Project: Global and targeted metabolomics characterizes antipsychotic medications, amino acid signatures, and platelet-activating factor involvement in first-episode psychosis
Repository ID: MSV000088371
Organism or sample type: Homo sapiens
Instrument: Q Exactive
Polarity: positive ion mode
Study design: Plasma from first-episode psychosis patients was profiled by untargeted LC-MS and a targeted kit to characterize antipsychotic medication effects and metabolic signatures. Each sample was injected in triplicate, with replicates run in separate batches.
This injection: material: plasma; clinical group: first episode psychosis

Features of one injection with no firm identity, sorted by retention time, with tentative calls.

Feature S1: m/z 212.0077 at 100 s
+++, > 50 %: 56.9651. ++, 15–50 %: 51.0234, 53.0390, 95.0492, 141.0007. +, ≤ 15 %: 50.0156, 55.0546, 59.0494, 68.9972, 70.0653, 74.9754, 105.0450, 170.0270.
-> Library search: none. Formula: undetermined.

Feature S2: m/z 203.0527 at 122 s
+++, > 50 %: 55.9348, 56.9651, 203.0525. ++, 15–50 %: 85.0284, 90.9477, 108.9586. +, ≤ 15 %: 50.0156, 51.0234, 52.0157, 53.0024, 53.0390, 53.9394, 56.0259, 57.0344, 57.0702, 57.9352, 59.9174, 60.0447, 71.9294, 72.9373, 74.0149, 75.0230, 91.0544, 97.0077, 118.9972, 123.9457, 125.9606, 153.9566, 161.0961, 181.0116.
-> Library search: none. Formula: undetermined. Low-mass fragments fit 60.0447 C2H6NO+.

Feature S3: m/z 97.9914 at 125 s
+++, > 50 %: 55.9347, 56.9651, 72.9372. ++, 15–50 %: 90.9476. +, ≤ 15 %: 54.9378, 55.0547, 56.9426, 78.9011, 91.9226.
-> Reads as inorganic or metal-containing ion. Confidence 0.80.

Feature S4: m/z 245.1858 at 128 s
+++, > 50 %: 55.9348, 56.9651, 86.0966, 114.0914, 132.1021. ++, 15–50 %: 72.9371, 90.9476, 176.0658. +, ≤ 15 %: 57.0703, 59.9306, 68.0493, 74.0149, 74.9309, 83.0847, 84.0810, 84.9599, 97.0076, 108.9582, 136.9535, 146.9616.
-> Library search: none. Formula: undetermined. Low-mass fragments fit 132.1021 C6H14NO2+, 114.0914 C6H12NO+, 86.0966 C5H12N+, 84.0810 C5H10N+, 68.0493 C4H6N+, 57.0703 C4H9+.

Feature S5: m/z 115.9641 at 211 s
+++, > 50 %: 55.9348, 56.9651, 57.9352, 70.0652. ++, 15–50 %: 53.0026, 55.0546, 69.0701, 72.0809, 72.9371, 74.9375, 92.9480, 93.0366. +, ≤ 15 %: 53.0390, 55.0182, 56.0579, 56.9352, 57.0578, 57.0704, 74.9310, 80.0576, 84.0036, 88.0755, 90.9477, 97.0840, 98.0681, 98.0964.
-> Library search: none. Formula: undetermined.

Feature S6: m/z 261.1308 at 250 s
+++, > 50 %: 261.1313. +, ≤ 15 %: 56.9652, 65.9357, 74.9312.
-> Ion formula C10H22NaO6+; adduct and structure open. This ion alone may not settle the call.

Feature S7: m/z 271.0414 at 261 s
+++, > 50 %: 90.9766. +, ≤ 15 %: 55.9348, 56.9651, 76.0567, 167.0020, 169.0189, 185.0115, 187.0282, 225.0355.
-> Reads as inorganic or metal-containing ion. Confidence 0.80.

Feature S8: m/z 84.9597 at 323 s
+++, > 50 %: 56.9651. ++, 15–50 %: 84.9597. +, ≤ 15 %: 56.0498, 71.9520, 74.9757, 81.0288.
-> Reads as inorganic or metal-containing ion. Confidence 0.80.
